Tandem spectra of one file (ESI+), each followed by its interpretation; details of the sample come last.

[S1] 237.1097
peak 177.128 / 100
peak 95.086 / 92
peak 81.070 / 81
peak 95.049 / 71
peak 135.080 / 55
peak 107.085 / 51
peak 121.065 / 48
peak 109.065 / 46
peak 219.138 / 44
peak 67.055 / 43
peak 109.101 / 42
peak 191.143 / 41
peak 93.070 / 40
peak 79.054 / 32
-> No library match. Formula: undetermined. Low-mass fragments fit 109.101 C8H13+, 109.065 C7H9O+, 107.085 C8H11+, 95.086 C7H11+, 95.049 C6H7O+, 93.070 C7H9+, 81.070 C6H9+, 79.054 C6H7+, 67.055 C5H7+. Elutes at 215 s.

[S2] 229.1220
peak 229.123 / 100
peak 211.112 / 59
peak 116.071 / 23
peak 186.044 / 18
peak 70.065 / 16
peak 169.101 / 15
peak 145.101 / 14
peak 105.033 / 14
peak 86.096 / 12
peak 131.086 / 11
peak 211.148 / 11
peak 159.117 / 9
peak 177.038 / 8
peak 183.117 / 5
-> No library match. Formula: undetermined. Precursor loses H2O to 211.112, C2H4O2 to 169.101. Low-mass fragments fit 169.101 C13H13+, 159.117 C12H15+, 145.101 C11H13+, 131.086 C10H11+, 86.096 C5H12N+, 70.065 C4H8N+. Elutes at 215 s.

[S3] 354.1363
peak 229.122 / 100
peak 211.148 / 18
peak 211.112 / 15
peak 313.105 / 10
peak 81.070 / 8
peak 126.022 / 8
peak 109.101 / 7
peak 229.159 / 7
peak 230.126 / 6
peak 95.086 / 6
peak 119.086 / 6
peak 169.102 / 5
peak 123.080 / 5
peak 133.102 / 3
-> Ion formula probably C17H24NO5S+. A better scan would help confirm this. (p = 0.88). Elutes at 215 s.
Peak formulas, by exact mass: 229.159 = C16H21O+; 229.122 = C15H17O2+; 211.148 = C16H19+; 211.112 = C15H15O+; 169.102 = C13H13+; 126.022 = C2H8NO3S+; 123.080 = C8H11O+; 119.086 = C9H11+; 109.101 = C8H13+; 95.086 = C7H11+; 81.070 = C6H9+

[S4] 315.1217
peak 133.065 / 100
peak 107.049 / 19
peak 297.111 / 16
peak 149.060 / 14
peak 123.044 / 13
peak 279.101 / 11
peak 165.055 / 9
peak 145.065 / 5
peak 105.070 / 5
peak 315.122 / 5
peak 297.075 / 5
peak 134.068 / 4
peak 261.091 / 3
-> [M+H]+ of C18H18O5; a weak lead is 6-Hydroxyenterolactone, O=C1OCC(Cc2cccc(O)c2)C1Cc1cc(O)ccc1O or something close to it. Class: Furanoid lignans. (p = 0.52). Elutes at 216 s.
Peak formulas, by exact mass: 315.122 = precursor; 297.111 = C18H17O4+; 279.101 = C18H15O3+; 165.055 = C9H9O3+; 149.060 = C9H9O2+; 145.065 = C10H9O+; 133.065 = C9H9O+; 123.044 = C7H7O2+; 107.049 = C7H7O+; 105.070 = C8H9+
Chance of each structure for C18H18O5 [M+H]+: 5-Hydroxyenterolactone, O=C1OCC(Cc2cccc(O)c2)C1Cc1cc(O)cc(O)c1 (26%); 4'-Hydroxyenterolactone, O=C1OCC(Cc2ccc(O)c(O)c2)C1Cc1cccc(O)c1 (10%); 4-Hydroxyenterolactone, O=C1OCC(Cc2cccc(O)c2)C1Cc1ccc(O)c(O)c1 (8%); 6'-Hydroxyenterolactone, O=C1OCC(Cc2cc(O)ccc2O)C1Cc1cccc(O)c1 (4%); 6-Hydroxyenterolactone, O=C1OCC(Cc2cccc(O)c2)C1Cc1cc(O)ccc1O (4%); other (48%)

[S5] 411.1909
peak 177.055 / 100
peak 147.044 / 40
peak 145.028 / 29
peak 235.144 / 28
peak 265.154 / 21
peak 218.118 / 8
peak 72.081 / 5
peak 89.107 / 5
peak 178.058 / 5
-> Likely COc1cc(C=CC(=O)NCCCCNC(=O)C=Cc2ccc(O)cc2)ccc1O (C23H26N2O5, [M+H]+). Class: Cinnamic acids and derivatives. (p = 0.73). Elutes at 216 s.
Peak formulas, by exact mass: 265.154 = C14H21N2O3+; 235.144 = C13H19N2O2+; 218.118 = C13H16NO2+; 177.055 = C10H9O3+ feruloyl acylium; 147.044 = C9H7O2+ coumaroyl acylium; 145.028 = C9H5O2+; 89.107 = C4H13N2+; 72.081 = C4H10N+
Chance of each structure for C23H26N2O5 [M+H]+: COc1cc(C=CC(=O)NCCCCNC(=O)C=Cc2ccc(O)cc2)ccc1O (73%); Coumaroyl feruloylputrescine, COc1cc(C=CC(=O)N(CCCCN)C(=O)C=Cc2ccc(O)cc2)ccc1O (4%); other (23%)

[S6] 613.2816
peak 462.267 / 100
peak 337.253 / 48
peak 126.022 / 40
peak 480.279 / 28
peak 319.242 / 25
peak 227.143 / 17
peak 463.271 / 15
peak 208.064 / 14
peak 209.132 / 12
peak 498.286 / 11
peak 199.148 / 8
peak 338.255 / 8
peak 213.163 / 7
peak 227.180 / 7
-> [M+NH4]+ of C26H45NO10S2; a weak lead is 3-Sulfocholyltaurine, CC(CCC(=O)NCCS(=O)(=O)O)C1CCC2C3C(O)CC4CC(OS(=O)(=O)O)CCC4(C)C3CC(O)C12C or something close to it. Class: Steroids and steroid derivatives. (p = 0.52). Elutes at 217 s.
Peak formulas, by exact mass: 480.279 = C22H42NO10+; 227.180 = C17H23+; 227.143 = C16H19O+; 213.163 = C16H21+; 208.064 = C7H14NO4S+; 199.148 = C15H19+; 126.022 = C2H8NO3S+
Chance of each structure for C26H45NO10S2 [M+NH4]+: 3-Sulfocholyltaurine, CC(CCC(=O)NCCS(=O)(=O)O)C1CCC2C3C(O)CC4CC(OS(=O)(=O)O)CCC4(C)C3CC(O)C12C (36%); CC(CCC(=O)NCCS(=O)(=O)O)C1CCC2C3C(OS(=O)(=O)O)CC4CC(O)CCC4(C)C3CC(O)C12C (10%); other (54%)

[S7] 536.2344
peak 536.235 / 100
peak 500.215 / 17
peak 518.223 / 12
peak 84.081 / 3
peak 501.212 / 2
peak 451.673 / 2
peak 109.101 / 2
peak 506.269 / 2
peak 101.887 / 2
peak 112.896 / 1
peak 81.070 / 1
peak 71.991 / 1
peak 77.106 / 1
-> Ion C24H34N5O9+, likely [M+H]+ of C24H33N5O9; structure open. (p = 0.73). Elutes at 217 s.
Peak formulas, by exact mass: 536.235 = precursor; 518.223 = C24H32N5O8+; 500.215 = C24H30N5O7+; 109.101 = C8H13+; 84.081 = C5H10N+; 81.070 = C6H9+
Chance of each structure for C24H33N5O9 [M+H]+: Cc1cc2nc3c(=O)[nH]c(=O)nc-3n(CCCCCCC(=O)O)c2cc1NCC(O)C(O)C(O)C(O)CO (30%); Cc1cc2nc3c(=O)n(CCCCCCC(=O)O)c(=O)[nH]c3nc2cc1NCC(O)C(O)C(O)C(O)CO (16%); other (54%)

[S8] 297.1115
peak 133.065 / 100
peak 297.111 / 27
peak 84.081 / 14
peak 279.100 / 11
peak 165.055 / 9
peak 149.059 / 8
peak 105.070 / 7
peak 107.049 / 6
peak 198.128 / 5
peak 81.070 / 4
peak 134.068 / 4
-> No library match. Formula candidates: C10H21N2O6S+ (93% of fragment height). Top candidate: [M+H]+ of C10H20N2O6S. Assuming C10H21N2O6S+: peaks explained: 279.100 C10H19N2O5S+, 165.055 C9H9O3+, 149.059 C9H9O2+, 133.065 C9H9O+, 107.049 C7H7O+, 105.070 C8H9+, 84.081 C5H10N+, 81.070 C6H9+. Elutes at 218 s.

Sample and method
Source: Mus musculus
Instrument: Q Exactive
Study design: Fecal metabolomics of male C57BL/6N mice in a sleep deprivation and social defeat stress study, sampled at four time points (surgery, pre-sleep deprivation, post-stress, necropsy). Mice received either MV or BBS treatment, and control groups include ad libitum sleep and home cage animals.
Latitude and longitude as deposited: 42.06 N, 87.67 W
Strain: C57BL/6N
Sleep: sleep deprivation
Method: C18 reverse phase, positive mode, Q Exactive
Material: stool
Treatment: MV
Extract: methanol-water (1:1)
Time: post stress
Study: ONR Primary - Stool
